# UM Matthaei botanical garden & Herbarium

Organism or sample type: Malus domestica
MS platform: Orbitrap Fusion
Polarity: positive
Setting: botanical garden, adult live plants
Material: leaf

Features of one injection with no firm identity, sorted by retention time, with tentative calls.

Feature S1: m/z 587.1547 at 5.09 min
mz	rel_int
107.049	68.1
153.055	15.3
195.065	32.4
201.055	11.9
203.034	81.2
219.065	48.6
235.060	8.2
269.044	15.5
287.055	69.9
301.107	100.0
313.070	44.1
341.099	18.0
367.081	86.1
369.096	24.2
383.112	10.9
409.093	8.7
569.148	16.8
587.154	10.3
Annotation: Ion formula probably C32H27O11+.
Peaks:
- 587.154 = C32H27O11+ precursor
- 569.148 = C32H25O10+ (H2O lost)
- 409.093 = C22H17O8+ (C10H10O3 lost)
- 383.112 = C21H19O7+
- 369.096 = C20H17O7+
- 367.081 = C20H15O7+
- 313.070 = C17H13O6+
- 301.107 = C17H17O5+
- 287.055 = C15H11O6+
- 269.044 = C15H9O5+
- 235.060 = C12H11O5+
- 219.065 = C12H11O4+
- 203.034 = C11H7O4+
- 201.055 = C12H9O3+
- 195.065 = C10H11O4+
- 153.055 = C8H9O3+
- 107.049 = C7H7O+

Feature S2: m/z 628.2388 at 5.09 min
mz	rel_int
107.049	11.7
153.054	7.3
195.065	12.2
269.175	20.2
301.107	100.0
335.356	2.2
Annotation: Ion formula probably C32H38NO12+.
Peaks:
- 301.107 = C17H17O5+
- 269.175 = C15H25O4+
- 195.065 = C10H11O4+
- 153.054 = C8H9O3+
- 107.049 = C7H7O+

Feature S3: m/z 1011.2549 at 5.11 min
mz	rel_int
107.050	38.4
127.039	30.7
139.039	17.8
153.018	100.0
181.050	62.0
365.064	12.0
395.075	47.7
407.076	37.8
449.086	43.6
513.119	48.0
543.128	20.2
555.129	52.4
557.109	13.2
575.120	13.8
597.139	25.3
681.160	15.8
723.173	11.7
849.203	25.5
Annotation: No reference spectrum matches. No formula scored well. Losses from the precursor: C6H10O5 to 849.203. Small ions: 127.039 C6H7O3+, 107.050 C7H7O+.

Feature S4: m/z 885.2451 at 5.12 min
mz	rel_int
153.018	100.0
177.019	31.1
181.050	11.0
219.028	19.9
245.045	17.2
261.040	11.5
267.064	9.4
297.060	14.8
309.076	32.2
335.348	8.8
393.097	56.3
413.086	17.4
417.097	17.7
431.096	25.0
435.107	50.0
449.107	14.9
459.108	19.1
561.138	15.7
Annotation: Likely formula C42H44O21 ([M+H]+, ion C42H45O21+). This scan alone may not settle the call.
Peaks:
- 561.138 = C30H25O11+
- 459.108 = C26H19O8+
- 449.107 = C21H21O11+
- 435.107 = C24H19O8+
- 431.096 = C21H19O10+
- 417.097 = C24H17O7+
- 413.086 = C21H17O9+
- 393.097 = C22H17O7+
- 309.076 = C18H13O5+
- 297.060 = C13H13O8+
- 261.040 = C13H9O6+
- 245.045 = C13H9O5+
- 219.028 = C11H7O5+
- 181.050 = C9H9O4+
- 177.019 = C9H5O4+
- 153.018 = C7H5O4+

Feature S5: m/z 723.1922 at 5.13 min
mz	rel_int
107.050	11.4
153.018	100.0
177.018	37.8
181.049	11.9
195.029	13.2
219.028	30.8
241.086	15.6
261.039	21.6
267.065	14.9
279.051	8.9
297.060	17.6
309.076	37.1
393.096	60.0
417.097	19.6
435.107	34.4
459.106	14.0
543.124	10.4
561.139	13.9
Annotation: Ion formula probably C36H35O16+.
Peaks:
- 561.139 = C30H25O11+ (C6H10O5 lost)
- 459.106 = C26H19O8+
- 435.107 = C24H19O8+
- 417.097 = C24H17O7+
- 393.096 = C22H17O7+
- 309.076 = C18H13O5+
- 297.060 = C13H13O8+
- 279.051 = C13H11O7+
- 267.065 = C16H11O4+
- 261.039 = C13H9O6+
- 241.086 = C15H13O3+
- 219.028 = C11H7O5+
- 195.029 = C9H7O5+
- 181.049 = C9H9O4+
- 177.018 = C9H5O4+
- 153.018 = C7H5O4+
- 107.050 = C7H7O+

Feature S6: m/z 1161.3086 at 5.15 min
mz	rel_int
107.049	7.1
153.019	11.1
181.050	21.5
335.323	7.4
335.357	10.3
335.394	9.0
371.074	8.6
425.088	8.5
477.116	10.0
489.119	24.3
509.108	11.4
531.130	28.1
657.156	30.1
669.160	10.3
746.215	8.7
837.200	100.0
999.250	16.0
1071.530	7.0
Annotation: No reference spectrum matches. No formula scored well. Losses from the precursor: C12H20O10 to 837.200. Small ions: 107.049 C7H7O+.

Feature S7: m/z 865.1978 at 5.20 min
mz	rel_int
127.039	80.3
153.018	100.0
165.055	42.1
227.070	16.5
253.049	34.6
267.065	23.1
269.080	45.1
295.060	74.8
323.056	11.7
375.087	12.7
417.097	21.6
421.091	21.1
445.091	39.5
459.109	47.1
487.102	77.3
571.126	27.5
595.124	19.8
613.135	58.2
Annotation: Ion formula probably C45H37O18+.
Peaks:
- 613.135 = C33H25O12+
- 595.124 = C33H23O11+
- 571.126 = C31H23O11+
- 487.102 = C27H19O9+
- 459.109 = C26H19O8+
- 445.091 = C25H17O8+
- 421.091 = C23H17O8+
- 417.097 = C24H17O7+
- 375.087 = C22H15O6+
- 323.056 = C18H11O6+
- 295.060 = C17H11O5+
- 269.080 = C16H13O4+
- 267.065 = C16H11O4+
- 253.049 = C15H9O4+
- 227.070 = C14H11O3+
- 165.055 = C9H9O3+
- 153.018 = C7H5O4+
- 127.039 = C6H7O3+

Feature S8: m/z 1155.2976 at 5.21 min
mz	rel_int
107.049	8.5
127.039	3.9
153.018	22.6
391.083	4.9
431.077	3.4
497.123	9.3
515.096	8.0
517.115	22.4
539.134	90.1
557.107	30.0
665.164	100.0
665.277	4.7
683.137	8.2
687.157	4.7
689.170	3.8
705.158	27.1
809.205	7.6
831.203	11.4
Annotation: Ion formula probably C57H55O26+. This ion alone may not settle the call.

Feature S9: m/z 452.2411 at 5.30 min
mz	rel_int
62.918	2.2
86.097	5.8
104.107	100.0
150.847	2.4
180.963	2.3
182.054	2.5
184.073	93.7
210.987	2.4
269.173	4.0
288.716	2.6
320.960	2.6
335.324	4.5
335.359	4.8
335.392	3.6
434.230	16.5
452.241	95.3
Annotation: Likely formula C20H38NO8P ([M+H]+, ion C20H39NO8P+). Likely class: Glycerophospholipids.
Peaks:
- 452.241 = C20H39NO8P+ precursor
- 434.230 = C20H37NO7P+ (H2O lost)
- 184.073 = C5H15NO4P+
- 104.107 = C5H14NO+
- 86.097 = C5H12N+

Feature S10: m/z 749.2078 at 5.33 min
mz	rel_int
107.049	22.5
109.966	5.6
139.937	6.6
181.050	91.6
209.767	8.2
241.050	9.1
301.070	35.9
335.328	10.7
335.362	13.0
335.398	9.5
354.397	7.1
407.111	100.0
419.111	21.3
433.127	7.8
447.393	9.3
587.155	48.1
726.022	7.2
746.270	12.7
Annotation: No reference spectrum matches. Candidate ion formulas, none certain: C38H37O16+ 0.61. If right, neutral C38H36O16, [M+H]+. Under C38H37O16+: assigned ions: 587.155 C32H27O11+, 433.127 C25H21O7+, 407.111 C23H19O7+, 301.070 C16H13O6+, 241.050 C14H9O4+, 181.050 C9H9O4+, 107.049 C7H7O+. Losses from the precursor: C6H10O5 to 587.155.

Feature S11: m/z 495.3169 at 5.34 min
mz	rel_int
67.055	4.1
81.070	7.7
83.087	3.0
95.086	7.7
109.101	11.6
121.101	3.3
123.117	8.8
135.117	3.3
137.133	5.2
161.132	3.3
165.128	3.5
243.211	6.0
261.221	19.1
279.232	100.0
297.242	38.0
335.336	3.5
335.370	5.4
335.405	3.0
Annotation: Ion formula probably C24H47O10+. This ion alone may not settle the call. Much of the strong signal is not assigned to this ion.

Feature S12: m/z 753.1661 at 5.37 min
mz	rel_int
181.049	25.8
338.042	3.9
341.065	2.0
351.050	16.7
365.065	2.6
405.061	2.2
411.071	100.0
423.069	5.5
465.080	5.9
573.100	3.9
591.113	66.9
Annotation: Ion formula probably C36H33O18+.
Peaks:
- 591.113 = C30H23O13+ (C6H10O5 lost)
- 423.069 = C22H15O9+
- 411.071 = C21H15O9+
- 351.050 = C19H11O7+
- 181.049 = C9H9O4+

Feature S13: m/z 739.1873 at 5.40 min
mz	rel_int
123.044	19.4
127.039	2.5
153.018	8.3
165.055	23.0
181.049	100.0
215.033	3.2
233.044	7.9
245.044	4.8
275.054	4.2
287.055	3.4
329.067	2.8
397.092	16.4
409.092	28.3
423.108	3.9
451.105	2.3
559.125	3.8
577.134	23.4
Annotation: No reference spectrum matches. Candidate ion formulas, none certain: C36H35O17+ 0.85. If right, neutral C36H34O17, [M+H]+. Under C36H35O17+: fragments: 577.134 C30H25O12+, 409.092 C22H17O8+, 397.092 C21H17O8+, 275.054 C14H11O6+, 245.044 C13H9O5+, 233.044 C12H9O5+, 181.049 C9H9O4+, 165.055 C9H9O3+, 153.018 C7H5O4+, 123.044 C7H7O2+. Losses from the precursor: C6H10O5 to 577.134.

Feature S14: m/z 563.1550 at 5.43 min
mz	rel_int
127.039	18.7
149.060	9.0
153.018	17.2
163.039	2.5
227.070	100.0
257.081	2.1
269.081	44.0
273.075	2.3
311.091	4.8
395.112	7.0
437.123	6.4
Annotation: Likely formula C30H26O11 ([M+H]+, ion C30H27O11+).
Peaks:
- 437.123 = C24H21O8+ (C6H6O3 lost)
- 395.112 = C22H19O7+ (C8H8O4 lost)
- 311.091 = C18H15O5+
- 269.081 = C16H13O4+
- 227.070 = C14H11O3+
- 153.018 = C7H5O4+
- 149.060 = C9H9O2+
- 127.039 = C6H7O3+

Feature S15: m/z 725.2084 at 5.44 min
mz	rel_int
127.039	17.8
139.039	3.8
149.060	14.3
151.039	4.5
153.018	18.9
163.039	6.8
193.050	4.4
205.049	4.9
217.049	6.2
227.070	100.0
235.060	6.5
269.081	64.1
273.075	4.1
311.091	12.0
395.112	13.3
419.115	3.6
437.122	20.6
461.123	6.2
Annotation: Ion formula probably C36H37O16+.
Peaks:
- 461.123 = C26H21O8+
- 437.122 = C24H21O8+
- 395.112 = C22H19O7+
- 311.091 = C18H15O5+
- 273.075 = C15H13O5+
- 269.081 = C16H13O4+
- 235.060 = C12H11O5+
- 227.070 = C14H11O3+
- 217.049 = C12H9O4+
- 205.049 = C11H9O4+
- 193.050 = C10H9O4+
- 163.039 = C9H7O3+
- 153.018 = C7H5O4+
- 151.039 = C8H7O3+
- 149.060 = C9H9O2+
- 127.039 = C6H7O3+

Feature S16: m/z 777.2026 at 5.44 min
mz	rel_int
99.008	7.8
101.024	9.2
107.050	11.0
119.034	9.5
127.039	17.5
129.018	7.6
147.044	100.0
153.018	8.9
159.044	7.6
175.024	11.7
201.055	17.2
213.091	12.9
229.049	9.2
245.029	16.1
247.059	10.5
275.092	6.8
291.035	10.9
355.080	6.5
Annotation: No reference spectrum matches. No formula scored well. Small ions: 127.039 C6H7O3+, 107.050 C7H7O+, 101.024 C4H5O3+, 99.008 C4H3O3+.

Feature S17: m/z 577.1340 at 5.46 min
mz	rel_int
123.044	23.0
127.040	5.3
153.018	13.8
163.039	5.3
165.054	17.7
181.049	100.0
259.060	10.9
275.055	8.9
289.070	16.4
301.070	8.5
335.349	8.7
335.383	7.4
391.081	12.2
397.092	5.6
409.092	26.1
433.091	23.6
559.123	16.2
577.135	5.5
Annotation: Likely formula C30H24O12 ([M+H]+, ion C30H25O12+).
Peaks:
- 577.135 = C30H25O12+ precursor
- 559.123 = C30H23O11+ (H2O lost)
- 433.091 = C24H17O8+ (C6H8O4 lost)
- 409.092 = C22H17O8+ (C8H8O4 lost)
- 397.092 = C21H17O8+ (C9H8O4 lost)
- 391.081 = C22H15O7+ (C8H10O5 lost)
- 301.070 = C16H13O6+
- 289.070 = C15H13O6+
- 275.055 = C14H11O6+
- 259.060 = C14H11O5+
- 181.049 = C9H9O4+
- 165.054 = C9H9O3+
- 163.039 = C9H7O3+
- 153.018 = C7H5O4+
- 127.040 = C6H7O3+
- 123.044 = C7H7O2+

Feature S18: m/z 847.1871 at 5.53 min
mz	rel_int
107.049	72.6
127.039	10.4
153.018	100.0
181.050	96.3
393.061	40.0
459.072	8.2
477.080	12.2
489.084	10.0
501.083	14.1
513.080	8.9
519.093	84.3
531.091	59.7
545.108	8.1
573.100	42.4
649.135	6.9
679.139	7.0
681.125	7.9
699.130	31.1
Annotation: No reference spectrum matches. No formula scored well. Small ions: 127.039 C6H7O3+, 107.049 C7H7O+.

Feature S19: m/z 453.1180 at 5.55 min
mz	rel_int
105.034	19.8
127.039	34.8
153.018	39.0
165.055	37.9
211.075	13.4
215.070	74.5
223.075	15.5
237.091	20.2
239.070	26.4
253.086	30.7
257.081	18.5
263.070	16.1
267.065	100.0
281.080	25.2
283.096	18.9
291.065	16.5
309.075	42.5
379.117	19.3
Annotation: Likely formula C24H20O9 ([M+H]+, ion C24H21O9+).
Peaks:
- 379.117 = C22H19O6+ (C2H2O3 lost)
- 309.075 = C18H13O5+ (C6H8O4 lost)
- 291.065 = C18H11O4+ (C6H10O5 lost)
- 283.096 = C17H15O4+ (C7H6O5 lost)
- 281.080 = C17H13O4+ (C7H8O5 lost)
- 267.065 = C16H11O4+ (C8H10O5 lost)
- 263.070 = C17H11O3+ (C7H10O6 lost)
- 257.081 = C15H13O4+ (C9H8O5 lost)
- 253.086 = C16H13O3+
- 239.070 = C15H11O3+
- 237.091 = C16H13O2+
- 223.075 = C15H11O2+
- 215.070 = C13H11O3+
- 211.075 = C14H11O2+
- 165.055 = C9H9O3+
- 153.018 = C7H5O4+
- 127.039 = C6H7O3+
- 105.034 = C7H5O+

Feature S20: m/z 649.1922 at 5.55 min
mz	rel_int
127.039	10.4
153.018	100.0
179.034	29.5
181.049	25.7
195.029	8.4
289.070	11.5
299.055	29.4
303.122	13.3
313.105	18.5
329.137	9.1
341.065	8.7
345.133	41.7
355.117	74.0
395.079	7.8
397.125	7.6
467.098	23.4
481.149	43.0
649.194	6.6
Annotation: Ion formula probably C34H33O13+. This ion alone may not settle the call.
Peaks:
- 649.194 = C34H33O13+ precursor
- 481.149 = C26H25O9+ (C8H8O4 lost)
- 467.098 = C24H19O10+ (C10H14O3 lost)
- 355.117 = C20H19O6+
- 345.133 = C19H21O6+
- 341.065 = C18H13O7+
- 329.137 = C19H21O5+
- 303.122 = C17H19O5+
- 299.055 = C16H11O6+
- 289.070 = C15H13O6+
- 195.029 = C9H7O5+
- 181.049 = C9H9O4+
- 179.034 = C9H7O4+
- 153.018 = C7H5O4+
- 127.039 = C6H7O3+

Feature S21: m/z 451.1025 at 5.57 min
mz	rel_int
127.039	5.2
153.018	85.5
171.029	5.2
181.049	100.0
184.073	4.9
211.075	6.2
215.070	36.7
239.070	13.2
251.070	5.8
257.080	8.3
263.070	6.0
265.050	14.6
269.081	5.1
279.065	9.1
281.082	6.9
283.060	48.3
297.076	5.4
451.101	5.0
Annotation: Ion formula probably C24H19O9+.
Peaks:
- 451.101 = C24H19O9+ precursor
- 297.076 = C17H13O5+ (C7H6O4 lost)
- 283.060 = C16H11O5+ (C8H8O4 lost)
- 281.082 = C17H13O4+ (C7H6O5 lost)
- 279.065 = C17H11O4+ (C7H8O5 lost)
- 269.081 = C16H13O4+ (C8H6O5 lost)
- 265.050 = C16H9O4+ (C8H10O5 lost)
- 263.070 = C17H11O3+ (C7H8O6 lost)
- 257.080 = C15H13O4+ (C9H6O5 lost)
- 251.070 = C16H11O3+
- 239.070 = C15H11O3+
- 215.070 = C13H11O3+
- 211.075 = C14H11O2+
- 181.049 = C9H9O4+
- 171.029 = C7H7O5+
- 153.018 = C7H5O4+
- 127.039 = C6H7O3+

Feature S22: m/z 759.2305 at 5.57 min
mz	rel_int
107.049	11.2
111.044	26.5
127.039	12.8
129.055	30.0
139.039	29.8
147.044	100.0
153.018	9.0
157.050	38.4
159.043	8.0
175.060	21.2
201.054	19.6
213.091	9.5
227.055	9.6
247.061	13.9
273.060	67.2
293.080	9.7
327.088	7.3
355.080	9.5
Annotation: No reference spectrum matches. Candidate ion formulas, none certain: C33H43O20+ 0.24; C40H39O15+ 0.16. Small ions: 139.039 C7H7O3+, 111.044 C6H7O2+, 107.049 C7H7O+.

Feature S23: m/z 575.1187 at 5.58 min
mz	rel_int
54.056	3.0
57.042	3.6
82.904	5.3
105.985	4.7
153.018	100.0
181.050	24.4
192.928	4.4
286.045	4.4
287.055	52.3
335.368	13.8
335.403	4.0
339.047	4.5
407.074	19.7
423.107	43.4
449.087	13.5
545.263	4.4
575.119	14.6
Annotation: Likely formula C30H22O12 ([M+H]+, ion C30H23O12+).
Peaks:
- 575.119 = C30H23O12+ precursor
- 449.087 = C24H17O9+ (C6H6O3 lost)
- 423.107 = C23H19O8+ (C7H4O4 lost)
- 287.055 = C15H11O6+
- 181.050 = C9H9O4+
- 153.018 = C7H5O4+
Chance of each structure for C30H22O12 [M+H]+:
- Garcinia biflavonoid 2, O=C1c2c(O)cc(O)c(C3C(=O)c4c(O)cc(O)cc4OC3c3ccc(O)cc3)c2OC(c2ccc(O)c(O)c2)C1O 34%
- O=C1CC(c2ccc(O)c(O)c2)Oc2c1c(O)cc(O)c2C1C(=O)c2c(O)cc(O)cc2OC1c1ccc(O)c(O)c1 3%
- other 63%

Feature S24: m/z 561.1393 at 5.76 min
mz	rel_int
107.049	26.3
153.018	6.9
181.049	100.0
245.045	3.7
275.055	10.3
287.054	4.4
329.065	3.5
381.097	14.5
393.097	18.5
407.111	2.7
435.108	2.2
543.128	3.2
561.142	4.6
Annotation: Ion formula probably C30H25O11+.
Peaks:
- 561.142 = C30H25O11+ precursor
- 393.097 = C22H17O7+ (C8H8O4 lost)
- 381.097 = C21H17O7+ (C9H8O4 lost)
- 287.054 = C15H11O6+
- 275.055 = C14H11O6+
- 181.049 = C9H9O4+
- 153.018 = C7H5O4+
- 107.049 = C7H7O+

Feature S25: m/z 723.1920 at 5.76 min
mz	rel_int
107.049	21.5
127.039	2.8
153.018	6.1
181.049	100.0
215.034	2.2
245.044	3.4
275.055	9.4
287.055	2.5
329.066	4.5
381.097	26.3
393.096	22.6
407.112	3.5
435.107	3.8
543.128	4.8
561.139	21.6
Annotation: Ion formula probably C36H35O16+.
Peaks:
- 561.139 = C30H25O11+ (C6H10O5 lost)
- 543.128 = C30H23O10+ (C6H12O6 lost)
- 393.096 = C22H17O7+
- 381.097 = C21H17O7+
- 329.066 = C17H13O7+
- 275.055 = C14H11O6+
- 181.049 = C9H9O4+
- 153.018 = C7H5O4+
- 107.049 = C7H7O+
